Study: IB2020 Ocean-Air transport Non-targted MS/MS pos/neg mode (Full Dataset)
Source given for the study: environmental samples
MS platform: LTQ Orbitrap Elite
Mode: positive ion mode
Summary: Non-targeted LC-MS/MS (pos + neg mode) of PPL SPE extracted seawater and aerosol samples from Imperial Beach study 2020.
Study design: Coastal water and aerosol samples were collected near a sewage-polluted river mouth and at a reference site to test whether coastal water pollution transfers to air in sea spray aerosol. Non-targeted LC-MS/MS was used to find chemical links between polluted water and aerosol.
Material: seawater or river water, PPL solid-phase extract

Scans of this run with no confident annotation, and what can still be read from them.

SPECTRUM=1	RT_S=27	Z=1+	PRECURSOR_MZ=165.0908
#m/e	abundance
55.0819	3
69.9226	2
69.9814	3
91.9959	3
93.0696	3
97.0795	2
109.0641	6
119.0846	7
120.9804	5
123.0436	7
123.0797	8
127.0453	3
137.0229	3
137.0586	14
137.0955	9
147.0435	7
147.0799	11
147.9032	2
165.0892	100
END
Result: C10H13O2+; most likely C10H12O2 as [M+H]+. No structure assigned.
Structure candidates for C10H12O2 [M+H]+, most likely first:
  Duroquinone, CC1=C(C)C(=O)C(C)=C(C)C1=O 0.22
  Thymoquinone, CC1=CC(=O)C(C(C)C)=CC1=O 0.11
  3-methyl-6-propan-2-ylcyclohexa-3,5-diene-1,2-dione, CC1=CC=C(C(C)C)C(=O)C1=O 0.04
  something else 0.63
Fragment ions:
  m/z 93.0696 C7H9+ loss of C3H4O2
  m/z 109.0641 C7H9O+ loss of C3H4O
  m/z 119.0846 C9H11+ loss of CH2O2
  m/z 123.0436 C7H7O2+ loss of C3H6
  m/z 123.0797 C8H11O+ loss of C2H2O
  m/z 137.0586 C8H9O2+ loss of C2H4
  m/z 137.0955 C9H13O+ loss of CO
  m/z 147.0799 C10H11O+ loss of H2O
  m/z 165.0892 C10H13O2+ (precursor)

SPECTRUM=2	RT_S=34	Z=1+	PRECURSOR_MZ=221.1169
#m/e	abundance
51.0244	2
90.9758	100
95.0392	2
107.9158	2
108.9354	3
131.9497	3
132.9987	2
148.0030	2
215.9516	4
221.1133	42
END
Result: Ion formula C13H17O3+; adduct and structure open. This scan alone may not settle the call. Much of the strong signal is not assigned to this ion.

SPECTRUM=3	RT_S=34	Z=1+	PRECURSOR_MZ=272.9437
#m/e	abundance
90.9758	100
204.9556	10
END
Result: Reads as inorganic or metal-containing ion.

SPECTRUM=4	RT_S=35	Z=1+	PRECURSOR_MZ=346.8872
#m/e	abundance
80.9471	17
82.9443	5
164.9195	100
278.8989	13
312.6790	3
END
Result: Reads as inorganic or metal-containing ion.

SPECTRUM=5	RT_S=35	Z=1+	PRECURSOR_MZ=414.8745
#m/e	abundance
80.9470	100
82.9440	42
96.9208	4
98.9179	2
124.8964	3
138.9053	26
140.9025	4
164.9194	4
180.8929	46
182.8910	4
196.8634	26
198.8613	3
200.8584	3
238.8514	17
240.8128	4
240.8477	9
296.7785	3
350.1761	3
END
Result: Reads as inorganic or metal-containing ion.

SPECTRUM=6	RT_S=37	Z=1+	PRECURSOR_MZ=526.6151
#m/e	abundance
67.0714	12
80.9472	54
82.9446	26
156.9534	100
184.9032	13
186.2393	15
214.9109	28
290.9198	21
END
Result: Reads as inorganic or metal-containing ion.

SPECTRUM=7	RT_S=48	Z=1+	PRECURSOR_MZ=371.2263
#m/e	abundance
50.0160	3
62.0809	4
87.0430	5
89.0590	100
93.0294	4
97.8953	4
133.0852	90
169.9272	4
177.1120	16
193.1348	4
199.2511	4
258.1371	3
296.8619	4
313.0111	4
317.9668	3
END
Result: [M+H]+ of C16H34O9; best candidate, uncertain: Octaethylene glycol, OCCOCCOCCOCCOCCOCCOCCOCCO. This scan alone may not settle the call.
Structure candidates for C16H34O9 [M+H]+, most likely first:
  Octaethylene glycol, OCCOCCOCCOCCOCCOCCOCCOCCO 0.70
  something else 0.30
Fragment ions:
  m/z 87.0430 C4H7O2+
  m/z 89.0590 C4H9O2+
  m/z 133.0852 C6H13O3+

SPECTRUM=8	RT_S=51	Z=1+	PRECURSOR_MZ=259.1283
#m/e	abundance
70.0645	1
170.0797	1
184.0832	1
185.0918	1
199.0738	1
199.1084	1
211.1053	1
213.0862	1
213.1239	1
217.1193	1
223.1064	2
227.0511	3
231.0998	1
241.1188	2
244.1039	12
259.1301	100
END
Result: Precursor loses 2 H2O to 223.1064, C2H6O to 213.0862. Tentative formulas, best first: C11H19N2O5+ 0.53. If right, neutral C11H18N2O5, [M+H]+. Assuming C11H19N2O5+: fragment formulas: 223.1064 C11H15N2O3+, 213.0862 C9H13N2O4+, 211.1053 C10H15N2O3+, 170.0797 C8H12NO3+, 70.0645 C4H8N+. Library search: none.

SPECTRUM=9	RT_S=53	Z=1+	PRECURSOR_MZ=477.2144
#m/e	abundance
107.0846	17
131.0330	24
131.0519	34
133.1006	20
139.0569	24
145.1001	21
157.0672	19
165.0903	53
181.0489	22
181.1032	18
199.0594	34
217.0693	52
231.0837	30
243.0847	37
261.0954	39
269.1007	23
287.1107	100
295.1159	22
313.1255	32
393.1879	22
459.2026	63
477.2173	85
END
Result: Precursor loses H2O to 459.2026. Fragments with one fitting formula: 165.0903 C10H13O2+, 145.1001 C11H13+, 133.1006 C10H13+, 131.0330 C5H7O4+, 107.0846 C8H11+. No formula scored well. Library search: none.

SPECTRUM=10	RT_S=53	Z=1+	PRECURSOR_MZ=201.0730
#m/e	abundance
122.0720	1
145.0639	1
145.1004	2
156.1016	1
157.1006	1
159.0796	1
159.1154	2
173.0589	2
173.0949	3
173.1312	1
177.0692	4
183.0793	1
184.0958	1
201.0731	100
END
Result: No formula scored well. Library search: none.

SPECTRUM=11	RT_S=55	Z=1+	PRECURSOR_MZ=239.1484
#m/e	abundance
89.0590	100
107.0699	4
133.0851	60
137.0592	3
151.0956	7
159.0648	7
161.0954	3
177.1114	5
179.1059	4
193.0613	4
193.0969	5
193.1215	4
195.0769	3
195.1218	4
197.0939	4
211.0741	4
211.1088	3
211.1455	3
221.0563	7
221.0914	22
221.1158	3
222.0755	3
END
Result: Tentative formulas, best first: C10H23O6+ 0.64. If right, neutral C10H22O6, [M+H]+. Assuming C10H23O6+: fragments: 195.1218 C8H19O5+, 177.1114 C8H17O4+, 159.0648 C7H11O4+, 151.0956 C6H15O4+, 133.0851 C6H13O3+, 107.0699 C4H11O3+, 89.0590 C4H9O2+. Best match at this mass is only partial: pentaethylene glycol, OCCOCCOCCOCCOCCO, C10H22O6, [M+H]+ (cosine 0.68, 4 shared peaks).

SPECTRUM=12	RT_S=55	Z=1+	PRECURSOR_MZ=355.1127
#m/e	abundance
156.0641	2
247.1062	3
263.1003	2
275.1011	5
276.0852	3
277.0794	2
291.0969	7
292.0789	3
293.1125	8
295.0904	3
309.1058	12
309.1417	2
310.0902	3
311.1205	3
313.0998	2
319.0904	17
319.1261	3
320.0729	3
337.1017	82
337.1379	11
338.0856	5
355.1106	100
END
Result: C15H19N2O8+; most likely C15H18N2O8 as [M+H]+. No structure assigned.

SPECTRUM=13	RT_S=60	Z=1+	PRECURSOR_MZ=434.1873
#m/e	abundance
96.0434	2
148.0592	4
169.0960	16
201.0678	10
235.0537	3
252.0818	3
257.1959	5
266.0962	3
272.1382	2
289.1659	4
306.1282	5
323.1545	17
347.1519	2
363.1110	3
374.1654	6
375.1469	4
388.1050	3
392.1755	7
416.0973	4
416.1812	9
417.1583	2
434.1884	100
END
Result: C17H32N5O4S2+; most likely C17H31N5O4S2 as [M+H]+. No structure assigned. This scan alone may not settle the call.
Fragment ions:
  m/z 96.0434 C5H6NO+
  m/z 148.0592 C5H10NO4+
  m/z 169.0960 C8H13N2O2+
  m/z 257.1959 C12H25N4O2+
  m/z 266.0962 C14H18O3S+•
  m/z 272.1382 C15H18N3O2+
  m/z 306.1282 C12H24N3O2S2+
  m/z 323.1545 C12H27N4O2S2+
  m/z 347.1519 C17H23N4O2S+ loss of H9NO2S
  m/z 374.1654 C15H28N5O2S2+ loss of C2H4O2
  m/z 392.1755 C15H30N5O3S2+ loss of C2H2O
  m/z 417.1583 C17H29N4O4S2+ loss of NH3
  m/z 434.1884 C17H32N5O4S2+ (precursor)

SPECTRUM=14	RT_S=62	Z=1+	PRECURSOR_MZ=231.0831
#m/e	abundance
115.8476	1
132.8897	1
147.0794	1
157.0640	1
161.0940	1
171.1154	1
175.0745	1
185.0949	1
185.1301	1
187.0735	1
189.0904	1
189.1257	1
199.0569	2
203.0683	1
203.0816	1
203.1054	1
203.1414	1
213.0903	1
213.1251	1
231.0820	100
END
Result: Ion formula probably C8H16NaO6+. Another ion of the same compound would help confirm this.

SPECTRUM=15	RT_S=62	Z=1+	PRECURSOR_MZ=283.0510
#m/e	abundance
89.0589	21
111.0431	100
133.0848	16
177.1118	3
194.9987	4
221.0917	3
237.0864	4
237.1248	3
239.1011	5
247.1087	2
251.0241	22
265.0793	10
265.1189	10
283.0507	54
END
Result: Precursor loses CH4O to 251.0241. Fragments with one fitting formula: 89.0589 C4H9O2+. Commonly read as 89.0589 (polyethylene glycol unit), though other structures fit. No formula scored well. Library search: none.
